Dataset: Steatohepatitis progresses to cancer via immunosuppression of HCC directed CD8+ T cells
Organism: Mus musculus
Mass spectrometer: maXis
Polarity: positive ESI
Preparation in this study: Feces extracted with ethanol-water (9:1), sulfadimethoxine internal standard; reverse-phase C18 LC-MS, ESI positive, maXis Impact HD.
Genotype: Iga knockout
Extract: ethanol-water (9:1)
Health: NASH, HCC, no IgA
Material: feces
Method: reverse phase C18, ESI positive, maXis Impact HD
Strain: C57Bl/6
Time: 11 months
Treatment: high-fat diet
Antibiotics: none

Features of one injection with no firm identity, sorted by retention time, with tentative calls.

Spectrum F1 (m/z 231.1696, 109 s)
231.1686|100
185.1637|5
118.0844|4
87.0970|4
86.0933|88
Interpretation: Composition C11H23N2O3+; not identified further. This scan alone may not settle the call.

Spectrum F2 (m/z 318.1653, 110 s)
316.1857|96
308.6642|9
301.1690|10
298.1762|8
215.1398|8
211.1433|13 <C11H19N2O2+>
204.1035|22
203.1439|8
203.1019|100 <C8H15N2O4+>
201.1219|13 <C9H17N2O3+>
197.1250|19
189.1248|12 <C11H15N3+•>
189.0842|27
188.0724|12
187.1091|9
187.0692|87 <C7H11N2O4+>
186.0871|29 <C7H12N3O3+>
183.1497|10
171.1107|15
166.0896|7
161.0888|20
159.0753|45 <C6H11N2O3+>
158.0934|9
141.0639|25
136.0711|9 <C3H10N3O3+>
132.1003|42 <C6H14NO2+>
132.0777|10
130.0492|9 <C5H8NO3+>
129.0991|9
124.0333|8
116.0681|10
110.0694|11
102.0537|15 <C4H8NO2+>
86.0936|74
84.0775|11
84.0405|12
Interpretation: Ion C13H24N3O6+, likely [M+H]+ of C13H23N3O6; structure open. This scan alone may not settle the call. (p = 0.91)

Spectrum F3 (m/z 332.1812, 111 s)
332.1799|74 <precursor>
330.1986|19
324.6680|17
321.6846|11
318.1578|12
316.1447|12
314.1719|20
313.1855|21
245.1322|12
244.1332|20
243.1339|84 <C11H19N2O4+ loss of C3H7NO2>
242.1463|24
219.0967|28 <C8H15N2O5+>
217.0956|14 <C12H13N2O2+>
215.1412|48 <C13H17N3+•>
215.1023|22 <C9H15N2O4+>
214.1198|18
213.1595|36 <C11H21N2O2+>
203.1414|12 <C12H17N3+•>
201.0867|63 <C8H13N2O4+>
200.1051|23 <C13H14NO+>
186.1243|18
185.1642|20 <C10H21N2O+>
172.1081|13
155.0797|13 <C7H11N2O2+>
147.1109|14
141.1012|18 <C7H13N2O+>
136.0743|23 <C8H10NO+>
133.1026|16
132.0994|38
120.0807|27 <C8H10N+>
116.0684|18
102.0499|13
90.0524|24
87.0361|12
86.0928|100
Interpretation: Ion C14H26N3O6+, likely [M+H]+ of C14H25N3O6; structure open. (p = 0.94)

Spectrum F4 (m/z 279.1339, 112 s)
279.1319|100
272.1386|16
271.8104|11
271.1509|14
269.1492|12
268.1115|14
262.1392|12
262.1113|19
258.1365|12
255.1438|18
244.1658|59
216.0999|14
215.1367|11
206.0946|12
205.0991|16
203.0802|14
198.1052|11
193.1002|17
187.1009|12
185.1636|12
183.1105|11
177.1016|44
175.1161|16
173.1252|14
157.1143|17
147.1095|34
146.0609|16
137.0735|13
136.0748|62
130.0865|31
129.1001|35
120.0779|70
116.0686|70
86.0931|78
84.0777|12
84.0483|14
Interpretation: Composition C14H19N2O4+; not identified further. This scan alone may not settle the call.

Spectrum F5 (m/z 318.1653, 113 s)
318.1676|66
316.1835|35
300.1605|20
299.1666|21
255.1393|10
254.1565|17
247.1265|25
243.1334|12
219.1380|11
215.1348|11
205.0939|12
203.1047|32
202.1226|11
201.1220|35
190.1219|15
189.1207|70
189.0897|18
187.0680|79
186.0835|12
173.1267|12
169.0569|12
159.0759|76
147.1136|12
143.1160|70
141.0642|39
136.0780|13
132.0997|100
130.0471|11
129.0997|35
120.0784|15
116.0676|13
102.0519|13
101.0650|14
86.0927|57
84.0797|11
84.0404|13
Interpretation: Losses from the precursor: C2H5NO2 to 243.1334, C5H7NO3 to 189.1207. Fragments with one fitting formula: 141.0642 C6H9N2O2+, 84.0797 C5H10N+.

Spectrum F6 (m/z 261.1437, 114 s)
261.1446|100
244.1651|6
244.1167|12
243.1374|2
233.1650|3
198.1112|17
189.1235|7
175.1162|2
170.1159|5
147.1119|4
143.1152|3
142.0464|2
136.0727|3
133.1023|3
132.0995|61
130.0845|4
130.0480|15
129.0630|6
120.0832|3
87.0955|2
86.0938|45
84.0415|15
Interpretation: Composition C11H21N2O5+; not identified further. This scan alone may not settle the call.

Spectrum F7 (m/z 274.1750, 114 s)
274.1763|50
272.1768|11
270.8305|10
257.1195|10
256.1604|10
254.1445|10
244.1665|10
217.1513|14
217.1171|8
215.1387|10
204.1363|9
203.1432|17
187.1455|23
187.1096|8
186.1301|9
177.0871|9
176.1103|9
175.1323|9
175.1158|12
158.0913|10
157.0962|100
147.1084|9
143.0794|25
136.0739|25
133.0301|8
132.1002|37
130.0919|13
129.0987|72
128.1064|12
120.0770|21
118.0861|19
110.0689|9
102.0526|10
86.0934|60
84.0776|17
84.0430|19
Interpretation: Ion formula probably C12H24N3O4+. This scan alone may not settle the call.

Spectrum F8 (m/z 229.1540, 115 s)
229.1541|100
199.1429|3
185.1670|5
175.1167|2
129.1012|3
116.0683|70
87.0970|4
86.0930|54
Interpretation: Composition C11H21N2O3+; not identified further. This scan alone may not settle the call. Some main peaks are unassigned, so the spectrum may be mixed.

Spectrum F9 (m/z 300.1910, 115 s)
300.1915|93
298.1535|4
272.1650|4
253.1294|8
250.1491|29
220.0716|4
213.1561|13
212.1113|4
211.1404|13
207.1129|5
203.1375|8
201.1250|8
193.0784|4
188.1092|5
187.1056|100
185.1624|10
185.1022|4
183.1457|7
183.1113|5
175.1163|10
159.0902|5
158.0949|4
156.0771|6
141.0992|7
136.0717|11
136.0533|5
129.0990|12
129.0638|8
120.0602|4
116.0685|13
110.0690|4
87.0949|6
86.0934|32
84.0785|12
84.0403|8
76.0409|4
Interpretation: Composition C14H26N3O4+; not identified further. This scan alone may not settle the call.

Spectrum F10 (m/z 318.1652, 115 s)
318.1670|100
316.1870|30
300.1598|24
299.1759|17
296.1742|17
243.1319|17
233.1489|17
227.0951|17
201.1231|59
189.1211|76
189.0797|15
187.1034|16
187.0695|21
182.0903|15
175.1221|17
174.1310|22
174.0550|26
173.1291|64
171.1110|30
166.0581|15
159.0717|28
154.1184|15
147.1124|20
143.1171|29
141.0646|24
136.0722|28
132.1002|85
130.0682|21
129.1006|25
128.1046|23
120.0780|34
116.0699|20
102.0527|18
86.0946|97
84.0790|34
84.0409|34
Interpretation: Losses from the precursor: C2H5NO2 to 243.1319, C5H7NO3 to 189.1211. Fragments with one fitting formula: 141.0646 C6H9N2O2+, 116.0699 C5H10NO2+.

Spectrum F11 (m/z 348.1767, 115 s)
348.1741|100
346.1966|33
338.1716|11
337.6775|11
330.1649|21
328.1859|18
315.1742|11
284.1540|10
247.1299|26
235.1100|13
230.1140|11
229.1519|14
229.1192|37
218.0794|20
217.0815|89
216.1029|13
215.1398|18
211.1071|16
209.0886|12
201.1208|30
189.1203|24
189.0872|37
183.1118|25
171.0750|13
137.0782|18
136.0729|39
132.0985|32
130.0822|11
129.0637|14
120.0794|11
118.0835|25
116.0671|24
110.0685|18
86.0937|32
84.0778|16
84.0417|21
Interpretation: Composition C14H26N3O7+; not identified further. This scan alone may not settle the call.

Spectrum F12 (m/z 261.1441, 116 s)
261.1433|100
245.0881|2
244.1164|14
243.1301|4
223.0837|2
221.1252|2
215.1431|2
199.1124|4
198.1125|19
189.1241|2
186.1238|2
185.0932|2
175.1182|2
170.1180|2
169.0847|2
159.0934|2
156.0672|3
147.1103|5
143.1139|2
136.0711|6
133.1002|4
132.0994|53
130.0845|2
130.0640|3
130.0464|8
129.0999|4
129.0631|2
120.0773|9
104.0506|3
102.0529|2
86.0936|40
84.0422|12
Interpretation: Composition C11H21N2O5+; not identified further. This scan alone may not settle the call.

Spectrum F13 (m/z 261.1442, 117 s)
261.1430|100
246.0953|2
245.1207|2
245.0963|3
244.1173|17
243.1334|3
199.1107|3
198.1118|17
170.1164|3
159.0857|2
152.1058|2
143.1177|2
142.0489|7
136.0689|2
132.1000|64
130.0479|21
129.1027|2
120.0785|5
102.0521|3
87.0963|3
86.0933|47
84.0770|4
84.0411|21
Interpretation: Composition C11H21N2O5+; not identified further. This scan alone may not settle the call.

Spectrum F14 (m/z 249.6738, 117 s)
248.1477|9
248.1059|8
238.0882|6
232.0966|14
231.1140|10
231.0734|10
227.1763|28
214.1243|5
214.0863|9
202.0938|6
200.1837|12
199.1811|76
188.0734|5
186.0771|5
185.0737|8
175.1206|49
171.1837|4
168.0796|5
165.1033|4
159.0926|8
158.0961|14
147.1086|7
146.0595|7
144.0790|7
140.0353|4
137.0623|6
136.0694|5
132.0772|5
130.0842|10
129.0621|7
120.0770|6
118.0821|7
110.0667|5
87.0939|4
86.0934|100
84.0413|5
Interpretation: No confident match or formula.

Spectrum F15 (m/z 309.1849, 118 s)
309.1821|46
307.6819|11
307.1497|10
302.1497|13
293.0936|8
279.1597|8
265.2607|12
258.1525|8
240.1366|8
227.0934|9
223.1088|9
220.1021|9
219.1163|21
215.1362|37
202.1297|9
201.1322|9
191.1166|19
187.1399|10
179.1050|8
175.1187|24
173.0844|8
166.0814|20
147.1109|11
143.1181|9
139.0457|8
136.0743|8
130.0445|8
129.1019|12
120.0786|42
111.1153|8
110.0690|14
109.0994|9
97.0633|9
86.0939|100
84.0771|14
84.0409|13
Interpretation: Fragments with one fitting formula: 129.1019 C6H13N2O+, 111.1153 C8H15+.

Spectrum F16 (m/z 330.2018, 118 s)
330.2006|100 <precursor>
328.1785|8
314.1727|5
311.2932|9
285.1555|5
262.1443|5
261.1411|6
243.1331|8 <C11H19N2O4+ loss of C4H9NO>
232.1307|8 <C14H18NO2+ loss of CH10N2O3>
218.1194|10
217.1174|100 <C9H17N2O4+>
215.1015|17 <C9H15N2O4+>
214.1188|18
212.1419|6
211.1406|12
203.1374|8 <C9H19N2O3+>
202.0879|6
201.1199|8
201.0849|78 <C8H13N2O4+>
198.0723|5
197.1249|13
189.1261|5 <C13H17O+>
186.1178|6
183.1497|13
173.0906|32 <C7H13N2O3+>
171.1125|6 <C8H15N2O2+>
155.0796|5 <C7H11N2O2+>
143.1146|10
136.0729|6
132.0993|14
129.1004|12
120.0769|6 <C3H10N3O2+>
120.0638|6
102.0520|19
86.0930|28
84.0431|6 <C4H6NO+>
Interpretation: Ion C15H28N3O5+, likely [M+H]+ of C15H27N3O5; structure open. This scan alone may not settle the call. (p = 0.88).
Structure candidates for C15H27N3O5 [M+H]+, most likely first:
- Thr-Ile-Pro, CCC(C)C(NC(=O)C(N)C(C)O)C(=O)N1CCCC1C(=O)O (0.06)
- Thr-Leu-Pro, CC(C)CC(NC(=O)C(N)C(C)O)C(=O)N1CCCC1C(=O)O (0.04)
- Ile-Thr-Pro, CCC(C)C(N)C(=O)NC(C(=O)N1CCCC1C(=O)O)C(C)O (0.04)
- Leu-Thr-Pro, CC(C)CC(N)C(=O)NC(C(=O)N1CCCC1C(=O)O)C(C)O (0.03)
- not listed (0.83)
